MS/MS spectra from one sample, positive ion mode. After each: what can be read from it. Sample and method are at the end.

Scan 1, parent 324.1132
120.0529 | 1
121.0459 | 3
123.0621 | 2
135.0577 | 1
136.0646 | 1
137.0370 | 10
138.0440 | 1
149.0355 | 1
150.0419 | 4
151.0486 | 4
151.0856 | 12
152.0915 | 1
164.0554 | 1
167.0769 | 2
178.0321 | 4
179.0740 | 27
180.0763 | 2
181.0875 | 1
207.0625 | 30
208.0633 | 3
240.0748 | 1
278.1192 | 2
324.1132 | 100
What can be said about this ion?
No annotation. RT 178 s.

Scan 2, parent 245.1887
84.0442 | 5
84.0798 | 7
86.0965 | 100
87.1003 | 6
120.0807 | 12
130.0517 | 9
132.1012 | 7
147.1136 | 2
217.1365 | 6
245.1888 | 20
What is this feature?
Likely H-Ile-Leu-OH, CCC(C)C(N)C(=O)NC(CC(C)C)C(=O)O or a close isomer (C12H24N2O3, [M+H]+). Likely class: Carboxylic acids and derivatives. (p = 0.77). RT 124 s.
Peaks:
  84.0442 C4H6NO+
  84.0798 C5H10N+
  86.0965 C5H12N+
  120.0807 C8H10N+
  132.1012 C6H14NO2+
Candidates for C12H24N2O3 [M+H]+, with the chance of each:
  Leucylleucine, CC(C)CC(N)C(=O)NC(CC(C)C)C(=O)O: 0.30
  H-Leu-Ile-OH, CCC(C)C(NC(=O)C(N)CC(C)C)C(=O)O: 0.08
  H-Ile-Leu-OH, CCC(C)C(N)C(=O)NC(CC(C)C)C(=O)O: 0.06
  Isoleucylisoleucine, CCC(C)C(N)C(=O)NC(C(=O)O)C(C)CC: 0.04
  none of these: 0.52

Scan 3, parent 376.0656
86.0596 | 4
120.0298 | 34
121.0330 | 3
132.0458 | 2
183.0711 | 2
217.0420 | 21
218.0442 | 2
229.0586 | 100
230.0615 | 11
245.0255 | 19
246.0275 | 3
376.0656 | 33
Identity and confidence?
Unknown. RT 152 s.

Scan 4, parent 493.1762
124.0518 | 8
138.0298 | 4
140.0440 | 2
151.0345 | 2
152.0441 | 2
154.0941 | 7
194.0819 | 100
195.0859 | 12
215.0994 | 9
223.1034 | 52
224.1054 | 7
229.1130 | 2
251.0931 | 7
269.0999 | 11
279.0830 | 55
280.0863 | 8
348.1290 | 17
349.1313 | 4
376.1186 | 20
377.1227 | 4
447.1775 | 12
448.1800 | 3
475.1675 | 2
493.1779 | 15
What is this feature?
Ranked ion formulas (unconfirmed): C23H30N2O8P+ 0.09. RT 184 s.

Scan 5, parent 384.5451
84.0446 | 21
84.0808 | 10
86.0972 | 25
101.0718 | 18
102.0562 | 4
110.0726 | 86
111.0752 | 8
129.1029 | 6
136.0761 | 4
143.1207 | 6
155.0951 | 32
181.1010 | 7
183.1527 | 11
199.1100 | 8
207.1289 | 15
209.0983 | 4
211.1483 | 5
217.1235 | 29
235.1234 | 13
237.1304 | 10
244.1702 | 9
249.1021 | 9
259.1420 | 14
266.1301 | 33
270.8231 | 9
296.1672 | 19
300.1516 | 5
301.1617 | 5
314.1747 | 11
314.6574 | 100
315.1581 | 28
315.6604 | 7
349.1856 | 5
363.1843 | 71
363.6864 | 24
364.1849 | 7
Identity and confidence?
By mass alone: 101.0718 C4H9N2O+, 86.0972 C5H12N+, 84.0808 C5H10N+, 84.0446 C4H6NO+. RT 127 s.

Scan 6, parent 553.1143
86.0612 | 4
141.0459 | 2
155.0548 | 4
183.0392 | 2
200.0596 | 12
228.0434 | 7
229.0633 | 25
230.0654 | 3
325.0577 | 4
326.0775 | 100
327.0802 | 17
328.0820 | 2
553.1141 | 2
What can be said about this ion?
Ranked ion formulas (unconfirmed): C19H25N2O17+ 0.15. RT 151 s.

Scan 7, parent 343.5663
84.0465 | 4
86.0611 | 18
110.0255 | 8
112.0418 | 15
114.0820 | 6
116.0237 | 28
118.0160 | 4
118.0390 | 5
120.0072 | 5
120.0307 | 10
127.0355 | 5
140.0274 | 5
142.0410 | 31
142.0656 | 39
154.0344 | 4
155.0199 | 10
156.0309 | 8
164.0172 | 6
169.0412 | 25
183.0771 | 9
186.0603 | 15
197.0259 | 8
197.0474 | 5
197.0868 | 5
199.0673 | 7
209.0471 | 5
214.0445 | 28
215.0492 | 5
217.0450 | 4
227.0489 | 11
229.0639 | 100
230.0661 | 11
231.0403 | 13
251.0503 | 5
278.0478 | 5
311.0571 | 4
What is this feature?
By mass alone: 142.0656 C10H8N+, 86.0611 C4H8NO+. RT 151 s.

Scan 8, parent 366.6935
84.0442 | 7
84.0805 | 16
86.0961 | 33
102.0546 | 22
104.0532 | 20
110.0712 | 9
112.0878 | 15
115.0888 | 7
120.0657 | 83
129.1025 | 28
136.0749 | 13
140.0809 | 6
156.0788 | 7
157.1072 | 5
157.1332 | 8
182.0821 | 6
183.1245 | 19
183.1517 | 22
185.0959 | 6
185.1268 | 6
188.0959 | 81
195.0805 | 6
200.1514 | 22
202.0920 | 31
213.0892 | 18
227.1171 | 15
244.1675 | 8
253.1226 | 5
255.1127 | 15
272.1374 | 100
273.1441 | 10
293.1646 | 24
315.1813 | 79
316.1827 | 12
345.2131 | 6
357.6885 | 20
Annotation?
By mass alone: 102.0546 C4H8NO2+, 86.0961 C5H12N+, 84.0805 C5H10N+. RT 124 s.

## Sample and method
Sample origin: Staphylococcus haemolyticus
Instrument: maXis 4G
Preparation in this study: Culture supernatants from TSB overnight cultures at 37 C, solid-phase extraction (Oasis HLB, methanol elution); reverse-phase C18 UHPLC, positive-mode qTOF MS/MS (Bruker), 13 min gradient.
Material: culture supernatant
Extract: solid-phase extraction, methanol eluate
Medium: tryptic soy broth
Project: AMG Bloom Attack
